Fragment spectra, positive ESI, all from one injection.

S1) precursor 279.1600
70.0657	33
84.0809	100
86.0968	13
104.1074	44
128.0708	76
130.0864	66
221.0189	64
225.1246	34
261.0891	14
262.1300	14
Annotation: Small ions: 130.0864 C6H12NO2+, 128.0708 C6H10NO2+, 104.1074 C5H14NO+, 86.0968 C5H12N+, 84.0809 C5H10N+, 70.0657 C4H8N+. Commonly read as 104.1074 (choline), 84.0809 (lysine or pipecolate immonium), 70.0657 (proline immonium), though other structures fit. RT 0.4 min.

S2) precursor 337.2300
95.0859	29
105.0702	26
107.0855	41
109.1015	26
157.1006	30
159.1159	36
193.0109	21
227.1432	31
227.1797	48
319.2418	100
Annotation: Small ions: 109.1015 C8H13+, 107.0855 C8H11+, 105.0702 C8H9+, 95.0859 C7H11+. RT 5.6 min.

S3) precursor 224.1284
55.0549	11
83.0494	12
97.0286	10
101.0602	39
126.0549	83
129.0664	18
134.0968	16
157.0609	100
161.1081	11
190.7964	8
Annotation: Small ions: 134.0968 C9H12N+, 126.0549 C6H8NO2+, 101.0602 C5H9O2+, 97.0286 C5H5O2+, 83.0494 C5H7O+. RT 1.9 min.

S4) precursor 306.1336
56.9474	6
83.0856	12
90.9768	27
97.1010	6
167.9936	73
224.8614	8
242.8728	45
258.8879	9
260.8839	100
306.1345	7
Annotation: Small ions: 97.1010 C7H13+, 83.0856 C6H11+. RT 11.9 min.

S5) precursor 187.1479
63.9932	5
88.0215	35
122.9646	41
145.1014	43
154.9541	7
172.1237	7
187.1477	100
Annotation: Composition C14H19+; not identified further. A better scan would help confirm this. RT 8.0 min.

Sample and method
Sample origin: Rattus norvegicus
Instrument: Q Exactive
Method: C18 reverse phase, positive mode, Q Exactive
Setting: site MI
Extract: 50% MeOH
Material: cecum
Dataset: CMI - SEED - Cecum Metabolomics
Accession: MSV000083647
